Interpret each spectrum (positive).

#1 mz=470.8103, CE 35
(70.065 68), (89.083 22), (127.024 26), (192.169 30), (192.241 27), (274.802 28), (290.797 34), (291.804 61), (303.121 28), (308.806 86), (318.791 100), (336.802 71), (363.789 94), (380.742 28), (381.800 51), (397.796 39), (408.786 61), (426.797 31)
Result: Likely inorganic or metal-containing ion. Retention 453 s.

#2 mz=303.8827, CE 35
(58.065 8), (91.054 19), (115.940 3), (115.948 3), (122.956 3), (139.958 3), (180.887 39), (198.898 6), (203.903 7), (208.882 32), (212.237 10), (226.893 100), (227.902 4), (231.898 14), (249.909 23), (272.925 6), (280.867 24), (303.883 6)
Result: Likely inorganic or metal-containing ion. Retention 453 s.

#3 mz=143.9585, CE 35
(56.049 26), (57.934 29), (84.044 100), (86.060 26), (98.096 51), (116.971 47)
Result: Likely inorganic or metal-containing ion. A better scan would help confirm this. The spectrum may be mixed. Retention 453 s.

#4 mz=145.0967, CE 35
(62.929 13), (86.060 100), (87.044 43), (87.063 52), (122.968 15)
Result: Likely formula C6H12N2O2 ([M+H]+, ion C6H13N2O2+). Retention 454 s.
Annotated peaks: 86.060: C4H8NO+ (C2H5NO lost); 87.044: C4H7O2+ (C2H6N2 lost)

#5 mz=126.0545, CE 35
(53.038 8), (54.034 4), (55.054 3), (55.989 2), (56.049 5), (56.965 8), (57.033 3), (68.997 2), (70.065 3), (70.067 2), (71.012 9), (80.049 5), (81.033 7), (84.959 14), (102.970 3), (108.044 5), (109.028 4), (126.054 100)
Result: Likely formula C6H7NO2 ([M+H]+, ion C6H8NO2+). Retention 454 s.
Annotated peaks: 53.038: C4H5+ (C2H3NO2 lost); 54.034: C3H4N+ (C3H4O2 lost); 55.054: C4H7+ (C2HNO2 lost); 56.049: C3H6N+ (C3H2O2 lost); 57.033: C3H5O+ (C3H3NO lost); 68.997: C3HO2+ (C3H7N lost); 70.065: C4H8N+ (C2O2 lost); 71.012: C3H3O2+ (C3H5N lost); 80.049: C5H6N+ (CH2O2 lost); 81.033: C5H5O+ (CH3NO lost); 108.044: C6H6NO+ (H2O lost); 109.028: C6H5O2+ (NH3 lost); 126.054: C6H8NO2+ (precursor)
Ranked candidates for C6H7NO2 [M+H]+: 7-methyl-4H-1,4-oxazepin-5-one, CC1=CC(=O)NC=CO1 9%; 2-methyl-4H-1,4-oxazepin-5-one, CC1=CNC(=O)C=CO1 6%; Cc1occc(=O)c1N (in silico) 4%; 2-methyl-1,4-oxazepin-6-ol, CC1=CN=CC(O)=CO1 3%; Cc1c(N)occc1=O (in silico) 3%; other 75%

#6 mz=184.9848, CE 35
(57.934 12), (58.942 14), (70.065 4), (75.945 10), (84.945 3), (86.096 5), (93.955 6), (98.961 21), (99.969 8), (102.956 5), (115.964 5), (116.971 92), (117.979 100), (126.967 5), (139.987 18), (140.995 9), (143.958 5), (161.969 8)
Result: Likely inorganic or metal-containing ion. Retention 454 s.

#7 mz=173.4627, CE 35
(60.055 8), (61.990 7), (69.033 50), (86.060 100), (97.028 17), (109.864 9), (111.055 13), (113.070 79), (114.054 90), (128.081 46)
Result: Unknown. The spectrum may be mixed. Retention 455 s.

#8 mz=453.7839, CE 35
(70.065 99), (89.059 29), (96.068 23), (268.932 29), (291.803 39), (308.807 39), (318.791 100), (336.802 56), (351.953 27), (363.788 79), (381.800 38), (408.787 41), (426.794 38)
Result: Likely inorganic or metal-containing ion. Retention 455 s.

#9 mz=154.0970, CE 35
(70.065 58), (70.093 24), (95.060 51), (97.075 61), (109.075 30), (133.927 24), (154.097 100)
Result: Likely formula C7H11N3O ([M+H]+, ion C7H12N3O+). Retention 455 s.
Annotated peaks: 70.065: C4H8N+ (C3H4N2O lost); 95.060: C5H7N2+ (C2H5NO lost); 97.075: C5H9N2+ (C2H3NO lost); 109.075: C6H9N2+ (CH3NO lost); 154.097: C7H12N3O+ (precursor)

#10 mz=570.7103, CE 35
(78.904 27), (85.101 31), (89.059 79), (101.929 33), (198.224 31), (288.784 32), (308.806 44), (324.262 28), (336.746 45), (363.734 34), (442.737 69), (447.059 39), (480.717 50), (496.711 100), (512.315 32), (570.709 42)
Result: Likely inorganic or metal-containing ion. Retention 455 s.

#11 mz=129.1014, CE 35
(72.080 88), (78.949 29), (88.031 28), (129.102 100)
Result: Likely formula C6H12N2O ([M+H]+, ion C6H13N2O+). Retention 455 s.
Annotated peaks: 72.080: C4H10N+ (C2H3NO lost); 129.102: C6H13N2O+ (precursor)

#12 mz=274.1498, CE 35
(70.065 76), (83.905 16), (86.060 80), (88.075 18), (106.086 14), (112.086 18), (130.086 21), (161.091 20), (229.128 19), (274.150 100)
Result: Best ion formula, uncertain: C10H20N5O4+. A better scan would help confirm this. Retention 456 s.
Annotated peaks: 70.065: C4H8N+; 86.060: C4H8NO+ (C6H12N4O3 lost); 88.075: C4H10NO+ (C6H10N4O3 lost); 106.086: C4H12NO2+ (C6H8N4O2 lost); 112.086: C5H10N3+ (C5H10N2O4 lost); 130.086: C6H12NO2+ (C4H8N4O2 lost); 161.091: C6H13N2O3+ (C4H7N3O lost); 229.128: C9H17N4O3+ (CH3NO lost); 274.150: C10H20N5O4+ (precursor)

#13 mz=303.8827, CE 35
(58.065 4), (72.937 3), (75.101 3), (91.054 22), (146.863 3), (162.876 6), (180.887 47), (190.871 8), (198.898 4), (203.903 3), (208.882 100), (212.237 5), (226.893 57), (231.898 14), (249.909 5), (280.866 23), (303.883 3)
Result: Likely inorganic or metal-containing ion. Retention 456 s.

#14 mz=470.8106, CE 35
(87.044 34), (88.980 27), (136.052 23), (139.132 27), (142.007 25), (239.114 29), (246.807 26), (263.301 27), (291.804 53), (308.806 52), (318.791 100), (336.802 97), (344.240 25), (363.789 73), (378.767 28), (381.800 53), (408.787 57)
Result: Likely inorganic or metal-containing ion. Retention 456 s.

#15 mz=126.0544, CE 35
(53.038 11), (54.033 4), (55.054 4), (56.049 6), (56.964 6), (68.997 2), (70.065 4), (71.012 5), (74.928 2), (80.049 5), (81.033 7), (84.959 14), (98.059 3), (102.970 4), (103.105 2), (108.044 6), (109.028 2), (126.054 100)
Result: Likely formula C6H7NO2 ([M+H]+, ion C6H8NO2+). Retention 457 s.
Annotated peaks: 53.038: C4H5+ (C2H3NO2 lost); 54.033: C3H4N+ (C3H4O2 lost); 55.054: C4H7+ (C2HNO2 lost); 56.049: C3H6N+ (C3H2O2 lost); 68.997: C3HO2+ (C3H7N lost); 70.065: C4H8N+ (C2O2 lost); 71.012: C3H3O2+ (C3H5N lost); 80.049: C5H6N+ (CH2O2 lost); 81.033: C5H5O+ (CH3NO lost); 98.059: C5H8NO+ (CO lost); 108.044: C6H6NO+ (H2O lost); 109.028: C6H5O2+ (NH3 lost); 126.054: C6H8NO2+ (precursor)
Ranked candidates for C6H7NO2 [M+H]+: 7-methyl-4H-1,4-oxazepin-5-one, CC1=CC(=O)NC=CO1 9%; 2-methyl-4H-1,4-oxazepin-5-one, CC1=CNC(=O)C=CO1 6%; Cc1occc(=O)c1N (in silico) 4%; 2-methyl-1,4-oxazepin-6-ol, CC1=CN=CC(O)=CO1 3%; Cc1c(N)occc1=O (in silico) 3%; other 75%

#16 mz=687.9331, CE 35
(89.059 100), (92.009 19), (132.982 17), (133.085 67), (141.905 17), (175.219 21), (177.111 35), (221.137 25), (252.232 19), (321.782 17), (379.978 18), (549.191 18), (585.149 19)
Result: Not annotated. The spectrum may be mixed. Retention 458 s.

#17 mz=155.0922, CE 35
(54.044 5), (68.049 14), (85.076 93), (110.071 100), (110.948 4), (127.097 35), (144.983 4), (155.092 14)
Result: Likely formula C6H10N4O ([M+H]+, ion C6H11N4O+). Retention 458 s.
Annotated peaks: 68.049: C4H6N+ (C2H5N3O lost); 85.076: C4H9N2+ (C2H2N2O lost); 110.071: C5H8N3+ (CH3NO lost); 127.097: C5H11N4+ (CO lost); 155.092: C6H11N4O+ (precursor)

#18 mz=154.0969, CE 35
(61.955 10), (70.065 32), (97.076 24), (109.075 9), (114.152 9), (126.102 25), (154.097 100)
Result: Likely formula C7H11N3O ([M+H]+, ion C7H12N3O+). Retention 458 s.
Annotated peaks: 70.065: C4H8N+ (C3H4N2O lost); 97.076: C5H9N2+ (C2H3NO lost); 109.075: C6H9N2+ (CH3NO lost); 126.102: C6H12N3+ (CO lost); 154.097: C7H12N3O+ (precursor)
Ranked candidates for C7H11N3O [M+H]+: 1-amino-6,7,8,8a-tetrahydro-3H-pyrrolo[1,2-a]pyrazin-4-one, NC1=NCC(=O)N2CCCC12 14%; 2-amino-1-[(2R)-2-isocyanopyrrolidin-1-yl]ethanone, [C-]#[N+]C1CCCN1C(=O)CN 4%; other 82%

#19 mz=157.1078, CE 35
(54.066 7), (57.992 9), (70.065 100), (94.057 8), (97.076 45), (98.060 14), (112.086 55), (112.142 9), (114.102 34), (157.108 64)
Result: Composition C6H13N4O+; not identified further. Likely class: Carboxylic acids and derivatives. Retention 458 s.
Annotated peaks: 70.065: C4H8N+ (C2H5N3O lost); 97.076: C5H9N2+ (CH4N2O lost); 98.060: C5H8NO+ (CH5N3 lost); 112.086: C5H10N3+ (CH3NO lost); 114.102: C5H12N3+ (HNCO lost); 157.108: C6H13N4O+ (precursor)
Ranked candidates: Arginine, NC(N)=NCCCC(N)C(=O)O as [M+H-H2O]+ 30%; 1-carbamimidoylpyrrolidine-2-carboxamide, N=C(N)N1CCCC1C(N)=O as [M+H]+ 7%; 3-amino-2-oxopiperidine-1-carboximidamide, N=C(N)N1CCCC(N)C1=O as [M+H]+ 6%; 2-amino-4-(3-aminopropyl)-1,4-dihydroimidazol-5-one, NCCCC1N=C(N)NC1=O as [M+H]+ 5%; other 52%

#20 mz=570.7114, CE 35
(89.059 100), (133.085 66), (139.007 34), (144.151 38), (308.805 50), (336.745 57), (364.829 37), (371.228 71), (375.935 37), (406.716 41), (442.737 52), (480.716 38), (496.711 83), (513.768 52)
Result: Likely inorganic or metal-containing ion. A better scan would help confirm this. Retention 459 s.

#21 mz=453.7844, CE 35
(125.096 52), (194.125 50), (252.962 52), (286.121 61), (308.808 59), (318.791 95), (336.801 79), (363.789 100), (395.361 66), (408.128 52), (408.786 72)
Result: Likely inorganic or metal-containing ion. A better scan would help confirm this. Retention 459 s.

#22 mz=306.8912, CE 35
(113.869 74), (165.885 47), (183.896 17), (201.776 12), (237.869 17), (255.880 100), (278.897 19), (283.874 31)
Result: Likely inorganic or metal-containing ion. Retention 459 s.

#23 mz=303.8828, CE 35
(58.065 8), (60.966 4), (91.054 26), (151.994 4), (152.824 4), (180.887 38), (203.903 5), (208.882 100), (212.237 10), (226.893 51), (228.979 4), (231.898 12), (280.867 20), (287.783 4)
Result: Likely inorganic or metal-containing ion. Retention 460 s.

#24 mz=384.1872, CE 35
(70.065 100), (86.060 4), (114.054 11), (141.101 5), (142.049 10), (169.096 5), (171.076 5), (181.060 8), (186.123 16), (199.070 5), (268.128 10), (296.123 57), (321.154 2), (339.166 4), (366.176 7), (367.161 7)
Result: Likely formula C16H25N5O6 ([M+H]+, ion C16H26N5O6+). Retention 460 s.
Annotated peaks: 70.065: C4H8N+; 114.054: C5H8NO2+; 141.101: C7H13N2O+; 142.049: C6H8NO3+; 169.096: C8H13N2O2+; 171.076: C7H11N2O3+; 181.060: C8H9N2O3+; 186.123: C8H16N3O2+ (C8H10N2O4 lost); 199.070: C8H11N2O4+ (C8H15N3O2 lost); 268.128: C12H18N3O4+ (C4H8N2O2 lost); 296.123: C13H18N3O5+ (C3H8N2O lost); 339.166: C15H23N4O5+ (CH3NO lost); 366.176: C16H24N5O5+ (H2O lost); 367.161: C16H23N4O6+ (NH3 lost)
Ranked candidates for C16H25N5O6 [M+H]+: CC(NC(=O)C1CCCN1C(=O)CNC(=O)C1CC(O)CN1C=O)C(N)=O (in silico) 19%; other 81%

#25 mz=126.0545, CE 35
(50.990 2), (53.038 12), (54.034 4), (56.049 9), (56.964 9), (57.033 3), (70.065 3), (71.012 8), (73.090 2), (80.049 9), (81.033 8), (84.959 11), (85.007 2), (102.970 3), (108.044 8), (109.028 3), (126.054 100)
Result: Likely formula C6H7NO2 ([M+H]+, ion C6H8NO2+). Retention 461 s.
Annotated peaks: 53.038: C4H5+ (C2H3NO2 lost); 54.034: C3H4N+ (C3H4O2 lost); 56.049: C3H6N+ (C3H2O2 lost); 57.033: C3H5O+ (C3H3NO lost); 70.065: C4H8N+ (C2O2 lost); 71.012: C3H3O2+ (C3H5N lost); 80.049: C5H6N+ (CH2O2 lost); 81.033: C5H5O+ (CH3NO lost); 108.044: C6H6NO+ (H2O lost); 109.028: C6H5O2+ (NH3 lost); 126.054: C6H8NO2+ (precursor)
Ranked candidates for C6H7NO2 [M+H]+: 7-methyl-4H-1,4-oxazepin-5-one, CC1=CC(=O)NC=CO1 9%; 2-methyl-4H-1,4-oxazepin-5-one, CC1=CNC(=O)C=CO1 6%; Cc1occc(=O)c1N (in silico) 4%; 2-methyl-1,4-oxazepin-6-ol, CC1=CN=CC(O)=CO1 3%; Cc1c(N)occc1=O (in silico) 3%; other 75%

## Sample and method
Sample origin: Homo sapiens
Mass spectrometer: Obitrap ID-X Tribrid
Study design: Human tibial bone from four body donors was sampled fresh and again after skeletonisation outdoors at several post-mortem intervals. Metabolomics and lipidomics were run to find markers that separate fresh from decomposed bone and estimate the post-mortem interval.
Decomposition stage: Skeletonised
Material: tibial bone
Method: HILIC, positive ESI, metabolomics
Time: 834 days post-mortem
Clinical group: deceased body donor
Study: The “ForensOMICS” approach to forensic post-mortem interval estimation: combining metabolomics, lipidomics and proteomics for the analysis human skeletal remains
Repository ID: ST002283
